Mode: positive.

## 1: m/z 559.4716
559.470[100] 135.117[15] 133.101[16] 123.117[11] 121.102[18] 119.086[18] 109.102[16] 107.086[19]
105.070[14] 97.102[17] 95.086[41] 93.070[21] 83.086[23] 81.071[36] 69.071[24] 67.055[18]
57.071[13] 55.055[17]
By mass alone: 135.117 C10H15+, 133.101 C10H13+, 123.117 C9H15+, 121.102 C9H13+, 119.086 C9H11+, 109.102 C8H13+, 107.086 C8H11+, 105.070 C8H9+, 97.102 C7H13+, 95.086 C7H11+, 93.070 C7H9+, 83.086 C6H11+, 81.071 C6H9+. No confident formula. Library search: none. Elutes at 8.8 min.

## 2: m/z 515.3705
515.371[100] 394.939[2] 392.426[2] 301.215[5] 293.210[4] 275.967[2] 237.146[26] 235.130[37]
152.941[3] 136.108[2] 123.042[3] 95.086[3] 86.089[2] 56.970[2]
By mass alone: 95.086 C7H11+. No confident formula. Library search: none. Elutes at 8.3 min.

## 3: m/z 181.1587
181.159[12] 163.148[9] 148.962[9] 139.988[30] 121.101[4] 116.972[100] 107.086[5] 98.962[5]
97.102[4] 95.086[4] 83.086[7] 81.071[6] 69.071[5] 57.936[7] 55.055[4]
Ion formula C12H21O+; adduct and structure open. Some main peaks are unassigned, so the spectrum may be mixed. Elutes at 8.9 min.

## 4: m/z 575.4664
557.458[29](C36H61O4+ (H2O lost)) 279.233[36](C18H31O2+) 203.128[22](C10H19O4+) 173.133[20](C13H17+) 139.112[43](C9H15O+) 131.086[23](C10H11+) 123.117[31](C9H15+) 121.101[57](C9H13+)
119.086[21](C9H11+) 109.102[41](C8H13+) 97.102[25](C7H13+) 95.086[100](C7H11+) 93.070[33](C7H9+) 83.086[22](C6H11+) 81.071[95](C6H9+) 69.071[31](C5H9+)
67.055[68](C5H7+) 55.055[20](C4H7+)
Tentative composition C36H63O5+. Elutes at 8.4 min.

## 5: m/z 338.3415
338.342[100](C22H44NO+ (precursor)) 321.314[34] 303.304[33] 149.133[19](C11H17+) 135.117[32](C10H15+) 121.101[26](C9H13+) 114.092[18](C6H12NO+) 111.117[21](C8H15+)
109.102[24](C8H13+) 100.076[18](C5H10NO+) 97.102[61](C7H13+) 95.086[39](C7H11+) 83.086[72](C6H11+) 81.071[23](C6H9+) 71.086[36](C5H11+) 69.071[57](C5H9+)
57.071[38](C4H9+) 55.055[21](C4H7+)
Ion C22H44NO+, likely [M+H]+ of C22H43NO; structure open. Elutes at 8.9 min.

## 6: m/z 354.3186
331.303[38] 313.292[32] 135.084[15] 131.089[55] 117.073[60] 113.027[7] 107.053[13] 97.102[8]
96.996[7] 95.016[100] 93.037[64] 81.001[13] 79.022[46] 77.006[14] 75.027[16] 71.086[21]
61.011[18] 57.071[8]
By mass alone: 97.102 C7H13+, 71.086 C5H11+. No confident formula. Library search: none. Elutes at 8.9 min.

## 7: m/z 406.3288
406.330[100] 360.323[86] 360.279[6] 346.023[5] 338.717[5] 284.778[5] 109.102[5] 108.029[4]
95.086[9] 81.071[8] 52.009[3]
Ion formula C23H45NNaO3+; adduct and structure open. Another ion of the same compound would help confirm this. Elutes at 8.4 min.

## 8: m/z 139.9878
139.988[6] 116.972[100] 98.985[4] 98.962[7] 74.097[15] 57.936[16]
Reads as inorganic or metal-containing ion. Elutes at 8.4 min.

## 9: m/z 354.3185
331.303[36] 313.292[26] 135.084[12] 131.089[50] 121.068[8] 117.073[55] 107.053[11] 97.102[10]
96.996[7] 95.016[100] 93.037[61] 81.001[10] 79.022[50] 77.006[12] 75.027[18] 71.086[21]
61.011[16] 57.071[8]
By mass alone: 97.102 C7H13+, 71.086 C5H11+. No confident formula. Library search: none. Elutes at 8.5 min.

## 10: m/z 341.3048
341.305[100](C21H41O3+ (precursor)) 285.279[7](C18H37O2+ (C3H4O lost)) 123.117[8](C9H15+) 111.117[5](C8H15+) 109.102[18](C8H13+) 103.076[5](C5H11O2+) 97.102[16](C7H13+) 95.086[35](C7H11+)
89.060[5] 85.102[37](C6H13+) 83.086[16](C6H11+) 81.070[20](C6H9+) 71.086[58](C5H11+) 69.071[12](C5H9+) 67.055[11](C5H7+) 57.071[70](C4H9+)
57.034[20](C3H5O+) 55.055[7](C4H7+)
Likely the lipid MG 18:0 (C21H42O4, [M+H-H2O]+). Elutes at 8.3 min.

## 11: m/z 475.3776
475.379[100](C30H51O4+ (precursor)) 457.367[21] 439.355[21] 415.357[9] 341.248[8] 183.117[9](C14H15+) 179.142[7] 161.132[6]
133.102[10](C10H13+) 123.042[9] 121.102[16](C9H13+) 107.086[9](C8H11+) 95.086[15](C7H11+) 93.071[9](C7H9+) 81.070[13](C6H9+) 69.071[15](C5H9+)
67.055[8](C5H7+) 57.070[10](C4H9+)
Tentative composition C30H51O4+. Elutes at 8.4 min.
Candidates for C30H50O4 [M+H]+, with the chance of each: CC(C)(O)CCCC(OC=O)C1CCC2(C)C3=C(CCC12C)C1(C)CCC(O)C(C)(C)C1CC3 (28%) | Sapelin a, CC(C)(O)C1OCC(C2CCC3(C)C4=CCC5C(C)(C)C(O)CCC5(C)C4CCC23C)CC1O (20%) | other (52%)

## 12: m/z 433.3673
433.371[69](C28H49O3+ (precursor)) 415.357[100] 397.347[17](C28H45O+ (2 H2O lost)) 135.117[13](C10H15+) 133.102[18](C10H13+) 121.102[18](C9H13+) 119.086[19](C9H11+) 109.102[19](C8H13+)
107.086[16](C8H11+) 97.102[17](C7H13+) 95.086[32](C7H11+) 93.070[20](C7H9+) 83.086[16](C6H11+) 81.070[33](C6H9+) 69.071[22](C5H9+) 67.055[19](C5H7+)
57.071[19](C4H9+) 55.055[12](C4H7+)
Ion formula C28H49O3+; adduct and structure open. Elutes at 8.2 min.

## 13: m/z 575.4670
557.455[24] 279.232[37](C18H31O2+) 203.128[29](C10H19O4+) 139.112[75](C9H15O+) 125.096[29](C8H13O+) 123.117[23](C9H15+) 121.101[77](C9H13+) 119.086[25](C9H11+)
109.101[43](C8H13+) 107.086[31](C8H11+) 97.102[53](C7H13+) 95.086[92](C7H11+) 93.070[46](C7H9+) 83.086[30](C6H11+) 81.070[100](C6H9+) 69.071[48](C5H9+)
67.055[65](C5H7+) 55.055[23](C4H7+)
Tentative composition C36H63O5+. Elutes at 8.7 min.

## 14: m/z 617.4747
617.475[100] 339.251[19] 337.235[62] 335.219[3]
Tentative composition C36H66NaO6+. Elutes at 8.9 min.

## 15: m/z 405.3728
405.373[100](C27H49O2+ (precursor)) 293.247[12] 173.133[10](C13H17+) 151.148[12](C11H19+) 149.133[10](C11H17+) 137.133[17](C10H17+) 123.117[30](C9H15+) 121.101[10](C9H13+)
109.102[48](C8H13+) 107.086[10](C8H11+) 97.101[13](C7H13+) 95.086[92](C7H11+) 83.086[25](C6H11+) 81.071[82](C6H9+) 69.071[23](C5H9+) 67.055[61](C5H7+)
57.071[11](C4H9+) 55.055[11](C4H7+)
Ion C27H49O2+, likely [M+H]+ of C27H48O2; structure open. Elutes at 8.8 min.

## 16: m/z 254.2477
254.248[100](C16H32NO+ (precursor)) 237.222[30](C16H29O+ (NH3 lost)) 219.211[28](C16H27+ (H2O + NH3 lost)) 149.132[21] 135.118[24](C10H15+) 123.117[16](C9H15+) 121.102[16](C9H13+) 114.091[19](C6H12NO+)
111.117[20](C8H15+) 111.081[16](C7H11O+) 109.102[18](C8H13+) 97.102[48](C7H13+) 95.086[27](C7H11+) 83.086[57](C6H11+) 81.071[18](C6H9+) 71.086[17](C5H11+)
69.071[49](C5H9+) 57.071[32](C4H9+)
Ion C16H32NO+, likely [M+H]+ of C16H31NO; structure open. Elutes at 9.0 min.

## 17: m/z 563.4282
563.429[38](C32H60NaO6+ (precursor)) 339.251[100](C18H36NaO4+) 283.188[13] 247.168[4](C14H24NaO2+)
Tentative composition C32H60NaO6+. Elutes at 8.6 min.

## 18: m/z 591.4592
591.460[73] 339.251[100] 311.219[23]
Tentative composition C34H64NaO6+. Elutes at 8.8 min.

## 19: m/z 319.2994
319.299[100](C22H39O+ (precursor)) 301.289[16](C22H37+ (H2O lost)) 161.133[7](C12H17+) 151.148[10](C11H19+) 137.132[14](C10H17+) 135.117[12](C10H15+) 123.117[29](C9H15+) 121.102[12](C9H13+)
109.102[56](C8H13+) 107.086[10](C8H11+) 97.102[8](C7H13+) 95.086[89](C7H11+) 93.070[11](C7H9+) 83.086[12](C6H11+) 81.071[72](C6H9+) 79.055[7](C6H7+)
69.071[9](C5H9+) 67.055[47](C5H7+)
Ion C22H39O+, likely [M+H-H2O]+ of C22H40O2; structure open. Elutes at 8.6 min.

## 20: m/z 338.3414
338.342[100](C22H44NO+ (precursor)) 321.316[36](C22H41O+ (NH3 lost)) 303.304[32] 149.133[30](C11H17+) 135.117[35](C10H15+) 121.101[24](C9H13+) 111.117[42](C8H15+) 109.102[33](C8H13+)
107.086[24](C8H11+) 100.076[26](C5H10NO+) 97.102[76](C7H13+) 95.086[40](C7H11+) 83.086[79](C6H11+) 81.071[33](C6H9+) 71.086[38](C5H11+) 69.071[67](C5H9+)
57.071[45](C4H9+) 55.055[24](C4H7+)
Ion C22H44NO+, likely [M+H]+ of C22H43NO; structure open. Elutes at 8.3 min.

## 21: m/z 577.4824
577.482[35](C36H65O5+ (precursor)) 559.470[31] 279.233[29](C18H31O2+) 203.129[28](C10H19O4+) 139.112[65](C9H15O+) 123.118[25](C9H15+) 121.102[65](C9H13+) 111.117[33](C8H15+)
109.102[32](C8H13+) 107.086[24](C8H11+) 97.102[65](C7H13+) 95.086[77](C7H11+) 93.071[34](C7H9+) 83.086[53](C6H11+) 81.071[100](C6H9+) 69.071[57](C5H9+)
67.055[54](C5H7+) 55.055[31](C4H7+)
A weak lead: FA 36:3;O4, C36H66O6, [M+H-H2O]+. Elutes at 8.7 min.

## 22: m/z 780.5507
780.547[4](C42H80NNaO8P+ (precursor)) 721.476[5] 597.486[14] 575.503[6](C35H68NaO4+) 146.982[100](C2H5NaO4P+) 109.102[5](C8H13+) 95.086[12](C7H11+) 86.097[43](C5H12N+)
83.086[3] 81.070[11](C6H9+) 71.086[3] 71.074[4] 69.071[3] 67.055[9](C5H7+) 57.071[6](C4H9+)
Ion C42H80NNaO8P+, likely [M+Na]+ of C42H80NO8P; structure open. Likely class: Glycerophospholipids. Elutes at 8.8 min.

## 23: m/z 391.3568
391.358[96](C26H47O2+ (precursor)) 265.216[10](C17H29O2+) 173.133[9](C13H17+) 149.024[9] 137.133[17](C10H17+) 135.117[14](C10H15+) 123.117[38](C9H15+) 121.102[12](C9H13+)
109.102[50](C8H13+) 107.086[8](C8H11+) 97.102[16](C7H13+) 95.086[88](C7H11+) 93.071[9](C7H9+) 83.086[19](C6H11+) 81.071[100](C6H9+) 69.071[19](C5H9+)
67.055[74](C5H7+) 55.055[10](C4H7+)
Ion C26H47O2+, likely [M+H]+ of C26H46O2; structure open. Elutes at 8.6 min.

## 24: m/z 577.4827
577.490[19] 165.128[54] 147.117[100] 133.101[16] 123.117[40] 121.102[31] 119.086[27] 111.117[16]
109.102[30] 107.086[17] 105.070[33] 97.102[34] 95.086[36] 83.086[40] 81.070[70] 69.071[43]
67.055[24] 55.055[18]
Ranked ion formulas (unconfirmed): C36H65O5+ (90% of fragment height). Under C36H65O5+: peaks explained: 165.128 C11H17O+, 147.117 C11H15+, 133.101 C10H13+, 123.117 C9H15+, 121.102 C9H13+, 119.086 C9H11+, 111.117 C8H15+, 109.102 C8H13+, 107.086 C8H11+, 105.070 C8H9+, 97.102 C7H13+, 95.086 C7H11+, 83.086 C6H11+, 81.070 C6H9+, 69.071 C5H9+, 67.055 C5H7+, 55.055 C4H7+. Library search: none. Elutes at 8.4 min.

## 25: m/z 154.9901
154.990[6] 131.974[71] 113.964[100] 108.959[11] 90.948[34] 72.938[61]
Reads as inorganic or metal-containing ion. Elutes at 8.5 min.

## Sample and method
Species: Homo sapiens
MS platform: Q Exactive
Study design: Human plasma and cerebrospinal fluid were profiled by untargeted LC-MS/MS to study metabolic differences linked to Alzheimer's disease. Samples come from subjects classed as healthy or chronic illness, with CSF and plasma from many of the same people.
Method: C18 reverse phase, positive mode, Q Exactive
Extract: methanol-water (4:1)
Material: blood plasma
Clinical group: Alzheimer's disease or chronic illness
Project: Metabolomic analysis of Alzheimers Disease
